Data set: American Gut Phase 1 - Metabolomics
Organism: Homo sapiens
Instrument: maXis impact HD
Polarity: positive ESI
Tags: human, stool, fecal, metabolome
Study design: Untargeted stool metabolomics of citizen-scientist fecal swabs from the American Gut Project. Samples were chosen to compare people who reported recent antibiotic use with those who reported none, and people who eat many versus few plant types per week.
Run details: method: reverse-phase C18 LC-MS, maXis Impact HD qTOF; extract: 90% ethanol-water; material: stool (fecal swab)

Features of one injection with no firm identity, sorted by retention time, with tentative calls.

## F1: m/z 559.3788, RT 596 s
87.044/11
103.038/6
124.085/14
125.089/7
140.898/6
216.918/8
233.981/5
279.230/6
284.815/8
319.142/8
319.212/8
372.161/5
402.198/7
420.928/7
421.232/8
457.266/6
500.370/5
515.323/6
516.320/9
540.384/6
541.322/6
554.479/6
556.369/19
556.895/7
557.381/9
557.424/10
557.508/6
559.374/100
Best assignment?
Fragments with one fitting formula: 103.038 C4H7O3+, 87.044 C4H7O2+.

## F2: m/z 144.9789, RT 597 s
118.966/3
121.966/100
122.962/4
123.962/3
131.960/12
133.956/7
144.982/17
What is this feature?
Reads as inorganic or metal-containing ion. This scan alone may not settle the call. Estimated probability 0.67.

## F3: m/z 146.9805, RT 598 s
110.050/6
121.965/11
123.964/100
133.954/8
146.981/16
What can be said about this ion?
Reads as inorganic or metal-containing ion. Estimated probability 0.80.

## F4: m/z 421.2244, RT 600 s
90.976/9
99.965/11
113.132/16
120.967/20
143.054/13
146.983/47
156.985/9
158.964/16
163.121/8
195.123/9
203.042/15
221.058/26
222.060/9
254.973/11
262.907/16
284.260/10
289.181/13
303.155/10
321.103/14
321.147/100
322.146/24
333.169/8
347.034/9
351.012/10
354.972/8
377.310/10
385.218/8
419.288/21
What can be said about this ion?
Mass differences fit C5H8O4 to 289.181. Fragments with one fitting formula: 113.132 C8H17+.

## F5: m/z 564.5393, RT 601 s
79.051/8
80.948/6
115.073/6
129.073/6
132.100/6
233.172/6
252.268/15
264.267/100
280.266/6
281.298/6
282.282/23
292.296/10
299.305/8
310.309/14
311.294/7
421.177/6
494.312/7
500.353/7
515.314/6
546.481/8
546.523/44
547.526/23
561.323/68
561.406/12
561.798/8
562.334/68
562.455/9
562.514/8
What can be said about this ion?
Fragment formulas: 546.523 C36H68NO2+, 311.294 C20H39O2+, 310.309 C20H40NO+, 264.267 C18H34N+, 252.268 C17H34N+. C36H70NO3+; most likely C36H69NO3 as [M+H]+. No structure assigned. Much of the strong signal is not assigned to this ion.

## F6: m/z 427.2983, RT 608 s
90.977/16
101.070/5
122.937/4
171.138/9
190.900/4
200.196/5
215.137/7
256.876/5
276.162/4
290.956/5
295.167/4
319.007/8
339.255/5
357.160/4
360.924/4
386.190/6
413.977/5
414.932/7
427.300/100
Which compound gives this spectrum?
Fragments with one fitting formula: 171.138 C10H19O2+, 101.070 C4H9N2O+.

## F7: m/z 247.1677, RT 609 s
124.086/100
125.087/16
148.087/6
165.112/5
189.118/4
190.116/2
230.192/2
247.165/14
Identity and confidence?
Ion formula probably C12H19N6+. Estimated probability 0.74.

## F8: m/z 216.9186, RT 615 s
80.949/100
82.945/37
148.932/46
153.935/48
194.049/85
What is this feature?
Reads as inorganic or metal-containing ion. Estimated probability 0.65.
